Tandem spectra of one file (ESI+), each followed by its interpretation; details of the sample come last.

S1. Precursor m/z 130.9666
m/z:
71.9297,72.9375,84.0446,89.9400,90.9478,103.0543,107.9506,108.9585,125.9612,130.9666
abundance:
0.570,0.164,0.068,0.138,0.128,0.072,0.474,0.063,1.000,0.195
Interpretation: Reads as inorganic or metal-containing ion. Estimated probability 0.80. RT = 430 s

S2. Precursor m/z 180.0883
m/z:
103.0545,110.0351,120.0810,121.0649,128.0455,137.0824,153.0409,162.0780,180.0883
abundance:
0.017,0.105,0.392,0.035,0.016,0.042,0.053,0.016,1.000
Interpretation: Ion formula probably C7H10N5O+. RT = 450 s

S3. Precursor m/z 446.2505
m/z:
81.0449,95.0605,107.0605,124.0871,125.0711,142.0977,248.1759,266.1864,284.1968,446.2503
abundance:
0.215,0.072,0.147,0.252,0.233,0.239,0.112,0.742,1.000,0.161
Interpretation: C20H36N3O8+; most likely C20H35N3O8 as [M+H]+. No structure assigned. Estimated probability 0.79. RT = 442 s.
Annotated peaks: 446.2503 C20H36N3O8+ precursor; 284.1968 C14H26N3O3+ loss of C6H10O5; 266.1864 C14H24N3O2+ loss of C6H12O6; 248.1759 C14H22N3O+ loss of C6H14O7; 142.0977 C6H12N3O+; 125.0711 C6H9N2O+; 124.0871 C6H10N3+; 107.0605 C6H7N2+; 95.0605 C5H7N2+; 81.0449 C4H5N2+

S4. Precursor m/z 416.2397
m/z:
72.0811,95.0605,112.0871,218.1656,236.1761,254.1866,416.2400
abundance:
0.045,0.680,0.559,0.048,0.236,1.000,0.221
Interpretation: C19H34N3O7+; most likely C19H33N3O7 as [M+H]+. No structure assigned. Estimated probability 0.80. RT = 447 s.
Annotated peaks: 416.2400 C19H34N3O7+ precursor; 254.1866 C13H24N3O2+ loss of C6H10O5; 236.1761 C13H22N3O+ loss of C6H12O6; 218.1656 C13H20N3+ loss of C6H14O7; 112.0871 C5H10N3+; 95.0605 C5H7N2+; 72.0811 C4H10N+

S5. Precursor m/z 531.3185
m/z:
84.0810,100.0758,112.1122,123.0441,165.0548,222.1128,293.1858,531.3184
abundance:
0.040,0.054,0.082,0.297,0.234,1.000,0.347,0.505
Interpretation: [M+H]+ of C28H42N4O6; best candidate, uncertain: Kukoamine A, O=C(CCc1ccc(O)c(O)c1)NCCCNCCCCNCCCNC(=O)CCc1ccc(O)c(O)c1. Class: Phenols. Estimated probability 0.70. RT = 446 s.
Annotated peaks: 531.3184 C28H43N4O6+ precursor; 293.1858 C16H25N2O3+; 222.1128 C12H16NO3+; 165.0548 C9H9O3+; 123.0441 C7H7O2+; 112.1122 C7H14N+; 100.0758 C5H10NO+; 84.0810 C5H10N+
Chance of each structure for C28H42N4O6 [M+H]+: Kukoamine A, O=C(CCc1ccc(O)c(O)c1)NCCCNCCCCNCCCNC(=O)CCc1ccc(O)c(O)c1 0.70; Kukoamine B, NCCCN(CCCCNCCCNC(=O)CCc1ccc(O)c(O)c1)C(=O)CCc1ccc(O)c(O)c1 0.14; other 0.16

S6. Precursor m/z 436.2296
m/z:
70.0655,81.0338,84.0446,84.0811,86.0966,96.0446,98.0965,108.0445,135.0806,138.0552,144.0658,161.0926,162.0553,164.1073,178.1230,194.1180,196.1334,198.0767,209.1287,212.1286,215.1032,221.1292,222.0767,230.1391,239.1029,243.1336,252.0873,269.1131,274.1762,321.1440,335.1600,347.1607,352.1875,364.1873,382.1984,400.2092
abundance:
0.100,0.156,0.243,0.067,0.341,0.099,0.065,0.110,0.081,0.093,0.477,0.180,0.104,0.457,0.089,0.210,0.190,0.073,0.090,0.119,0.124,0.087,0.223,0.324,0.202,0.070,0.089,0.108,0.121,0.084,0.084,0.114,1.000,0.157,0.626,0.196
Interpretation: C18H34N3O9+; most likely C18H33N3O9 as [M+H]+. No structure assigned. Estimated probability 0.77. RT = 444 s.
Annotated peaks: 400.2092 C18H30N3O7+ loss of 2 H2O; 382.1984 C18H28N3O6+ loss of 3 H2O; 364.1873 C18H26N3O5+ loss of H8O4; 352.1875 C17H26N3O5+ loss of CH8O4; 347.1607 C18H23N2O5+ loss of H11NO4; 335.1600 C17H23N2O5+ loss of CH11NO4; 321.1440 C16H21N2O5+ loss of C2H13NO4; 274.1762 C12H24N3O4+ loss of C6H10O5; 243.1336 C11H19N2O4+ loss of C7H15NO5; 239.1029 C11H15N2O4+ loss of C7H19NO5; 230.1391 C11H20NO4+; 222.0767 C11H12NO4+; 221.1292 C12H17N2O2+; 215.1032 C9H15N2O4+; 212.1286 C11H18NO3+; 209.1287 C11H17N2O2+; 198.0767 C9H12NO4+; 196.1334 C11H18NO2+; 194.1180 C11H16NO2+; 178.1230 C11H16NO+; 164.1073 C10H14NO+; 162.0553 C9H8NO2+; 161.0926 C6H13N2O3+; 144.0658 C6H10NO3+; 138.0552 C7H8NO2+; 135.0806 C9H11O+; 108.0445 C6H6NO+; 98.0965 C6H12N+; 96.0446 C5H6NO+; 86.0966 C5H12N+; 84.0811 C5H10N+; 84.0446 C4H6NO+; 81.0338 C5H5O+; 70.0655 C4H8N+

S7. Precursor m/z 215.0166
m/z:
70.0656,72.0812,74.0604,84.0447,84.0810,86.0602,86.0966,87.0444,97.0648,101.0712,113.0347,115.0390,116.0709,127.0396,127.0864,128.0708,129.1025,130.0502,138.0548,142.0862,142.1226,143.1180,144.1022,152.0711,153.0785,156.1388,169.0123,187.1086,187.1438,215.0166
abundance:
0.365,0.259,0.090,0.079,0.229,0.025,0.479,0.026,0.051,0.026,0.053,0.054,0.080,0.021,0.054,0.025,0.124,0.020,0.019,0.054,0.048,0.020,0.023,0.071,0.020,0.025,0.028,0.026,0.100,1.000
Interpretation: Reads as inorganic or metal-containing ion. This scan alone may not settle the call. Estimated probability 0.78. RT = 445 s

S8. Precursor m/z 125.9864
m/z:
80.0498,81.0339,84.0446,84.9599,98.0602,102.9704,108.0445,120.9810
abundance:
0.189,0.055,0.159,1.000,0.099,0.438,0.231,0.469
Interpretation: Probably not a sample metabolite as such: calcium adduct ion, CaC3H4NO2+. Estimated probability 0.65. RT = 431 s

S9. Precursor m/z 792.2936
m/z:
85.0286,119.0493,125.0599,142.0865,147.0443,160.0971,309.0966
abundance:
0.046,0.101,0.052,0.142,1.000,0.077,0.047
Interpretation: C34H50NO20+; most likely C34H49NO20 as [M+H]+. No structure assigned. Estimated probability 0.70. RT = 450 s.
Annotated peaks: 309.0966 C15H17O7+; 160.0971 C7H14NO3+; 147.0443 C9H7O2+; 142.0865 C7H12NO2+; 125.0599 C7H9O2+; 119.0493 C8H7O+; 85.0286 C4H5O2+

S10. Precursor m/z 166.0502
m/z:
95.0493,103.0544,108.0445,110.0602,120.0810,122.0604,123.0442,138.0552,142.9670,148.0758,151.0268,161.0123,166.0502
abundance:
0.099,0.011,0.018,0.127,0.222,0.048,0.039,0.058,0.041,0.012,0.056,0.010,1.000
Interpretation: C8H8NO3+; most likely C8H7NO3 as [M+H]+. No structure assigned. Estimated probability 0.87. RT = 437 s.
Annotated peaks: 166.0502 C8H8NO3+ precursor; 151.0268 C7H5NO3+•; 138.0552 C7H8NO2+ loss of CO; 123.0442 C7H7O2+ loss of HNCO; 122.0604 C7H8NO+ loss of CO2; 110.0602 C6H8NO+ loss of C2O2; 108.0445 C6H6NO+ loss of C2H2O2; 95.0493 C6H7O+ loss of C2HNO2
Chance of each structure for C8H7NO3 [M+H]+: Coixol, COc1ccc2nc(O)oc2c1 0.45; 5-methoxy-3H-1,3-benzoxazol-2-one, COc1ccc2oc(=O)[nH]c2c1 0.11; other 0.44

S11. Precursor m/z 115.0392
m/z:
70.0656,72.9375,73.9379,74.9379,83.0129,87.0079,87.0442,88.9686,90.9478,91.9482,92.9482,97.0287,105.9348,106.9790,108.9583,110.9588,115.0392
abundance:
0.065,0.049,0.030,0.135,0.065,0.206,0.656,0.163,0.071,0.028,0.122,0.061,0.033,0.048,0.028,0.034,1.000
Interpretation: C5H7O3+; most likely C5H6O3 as [M+H]+. No structure assigned. Estimated probability 0.85. RT = 428 s.
Annotated peaks: 115.0392 C5H7O3+ precursor; 97.0287 C5H5O2+ loss of H2O; 87.0442 C4H7O2+ loss of CO; 87.0079 C3H3O3+ loss of C2H4; 83.0129 C4H3O2+ loss of CH4O
Chance of each structure for C5H6O3 [M+H]+: 4-hydroxy-2,3-dihydropyran-6-one, O=C1C=C(O)CCO1 0.12; 2,3-dihydro-1,4-dioxepin-5-one, O=C1C=COCCO1 0.06; CC1=C(O)C(=O)CO1 0.05; other 0.77

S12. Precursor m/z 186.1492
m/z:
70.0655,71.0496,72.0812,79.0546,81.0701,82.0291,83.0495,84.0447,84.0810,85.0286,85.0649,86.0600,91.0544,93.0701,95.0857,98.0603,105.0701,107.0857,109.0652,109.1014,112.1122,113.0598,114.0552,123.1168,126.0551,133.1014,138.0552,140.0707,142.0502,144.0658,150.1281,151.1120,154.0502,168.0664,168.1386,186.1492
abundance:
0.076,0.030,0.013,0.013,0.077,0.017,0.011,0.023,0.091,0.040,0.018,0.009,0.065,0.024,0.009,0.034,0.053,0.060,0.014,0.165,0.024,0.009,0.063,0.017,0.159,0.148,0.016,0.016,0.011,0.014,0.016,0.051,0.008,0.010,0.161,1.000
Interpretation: C10H20NO2+; most likely C10H19NO2 as [M+H]+. No structure assigned. Estimated probability 0.84. RT = 445 s.
Annotated peaks: 186.1492 C10H20NO2+ precursor; 168.1386 C10H18NO+ loss of H2O; 151.1120 C10H15O+ loss of H2O + NH3; 150.1281 C10H16N+ loss of 2 H2O; 133.1014 C10H13+ loss of 2 H2O + NH3; 123.1168 C9H15+ loss of CH5NO2; 114.0552 C5H8NO2+ loss of C5H12; 113.0598 C6H9O2+ loss of C4H11N; 112.1122 C7H14N+ loss of C3H6O2; 109.1014 C8H13+ loss of C2H7NO2; 109.0652 C7H9O+ loss of C3H11NO; 107.0857 C8H11+ loss of C2H9NO2; 105.0701 C8H9+ loss of C2H11NO2; 98.0603 C5H8NO+ loss of C5H12O; 95.0857 C7H11+ loss of C3H9NO2; 93.0701 C7H9+ loss of C3H11NO2; 91.0544 C7H7+ loss of C3H13NO2; 86.0600 C4H8NO+ loss of C6H12O; 85.0649 C5H9O+ loss of C5H11NO; 85.0286 C4H5O2+ loss of C6H15N; 84.0810 C5H10N+ loss of C5H10O2; 84.0447 C4H6NO+ loss of C6H14O; 83.0495 C5H7O+ loss of C5H13NO; 82.0291 C4H4NO+ loss of C6H16O; 81.0701 C6H9+ loss of C4H11NO2; 79.0546 C6H7+ loss of C4H13NO2; 72.0812 C4H10N+ loss of C6H10O2; 71.0496 C4H7O+ loss of C6H13NO; 70.0655 C4H8N+ loss of C6H12O2
Chance of each structure for C10H19NO2 [M+H]+: Atagabalin, CC1CC(CN)(CC(=O)O)CC1C 0.27; 10-aminodec-4-enoic acid, NCCCCCC=CCCC(=O)O 0.17; other 0.56

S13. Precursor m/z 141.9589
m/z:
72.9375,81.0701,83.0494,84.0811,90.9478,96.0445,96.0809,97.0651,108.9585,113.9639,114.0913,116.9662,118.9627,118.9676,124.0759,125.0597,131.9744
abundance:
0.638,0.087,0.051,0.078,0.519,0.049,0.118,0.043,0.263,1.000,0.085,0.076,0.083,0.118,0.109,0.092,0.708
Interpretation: Reads as inorganic or metal-containing ion. Estimated probability 0.80. RT = 425 s

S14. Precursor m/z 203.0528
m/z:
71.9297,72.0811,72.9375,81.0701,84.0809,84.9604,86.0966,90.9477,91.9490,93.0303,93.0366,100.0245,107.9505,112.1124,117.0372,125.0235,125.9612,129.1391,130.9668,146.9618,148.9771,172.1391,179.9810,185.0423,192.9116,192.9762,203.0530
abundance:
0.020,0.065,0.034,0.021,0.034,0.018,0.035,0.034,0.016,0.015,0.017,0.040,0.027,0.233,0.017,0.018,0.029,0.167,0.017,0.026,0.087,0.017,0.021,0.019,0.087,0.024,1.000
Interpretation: No formula scored well. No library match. RT = 426 s

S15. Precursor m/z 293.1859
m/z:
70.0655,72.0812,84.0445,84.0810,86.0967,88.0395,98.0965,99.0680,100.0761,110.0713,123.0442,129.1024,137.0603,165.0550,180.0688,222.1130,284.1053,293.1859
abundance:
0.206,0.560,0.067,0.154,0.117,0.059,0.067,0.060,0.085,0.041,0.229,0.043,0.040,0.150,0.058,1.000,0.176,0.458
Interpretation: Ion formula probably C16H25N2O3+. May be an in-source fragment. Estimated probability 0.89. RT = 447 s.
Annotated peaks: 293.1859 C16H25N2O3+ precursor; 222.1130 C12H16NO3+ loss of C4H9N; 165.0550 C9H9O3+ loss of C7H16N2; 137.0603 C8H9O2+ loss of C8H16N2O; 129.1024 C6H13N2O+ loss of C10H12O2; 123.0442 C7H7O2+ loss of C9H18N2O; 100.0761 C5H10NO+ loss of C11H15NO2; 98.0965 C6H12N+ loss of C10H13NO3; 88.0395 C3H6NO2+; 86.0967 C5H12N+; 84.0810 C5H10N+; 84.0445 C4H6NO+; 72.0812 C4H10N+; 70.0655 C4H8N+

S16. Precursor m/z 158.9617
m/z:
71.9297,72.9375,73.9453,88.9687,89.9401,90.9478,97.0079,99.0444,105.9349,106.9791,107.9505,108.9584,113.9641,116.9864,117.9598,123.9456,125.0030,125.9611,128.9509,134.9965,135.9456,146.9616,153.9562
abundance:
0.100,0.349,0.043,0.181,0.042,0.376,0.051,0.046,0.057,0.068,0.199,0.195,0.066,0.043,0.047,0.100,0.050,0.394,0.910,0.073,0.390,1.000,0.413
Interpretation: Reads as inorganic or metal-containing ion. Estimated probability 0.80. RT = 437 s

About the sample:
Organism listed for the study: Solanum lycopersicum
Acquired on: Q Exactive
Extract: methanol-water (1:1)
Method: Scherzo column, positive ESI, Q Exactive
Dataset: Tomato Endophyte Positive Mode
Repository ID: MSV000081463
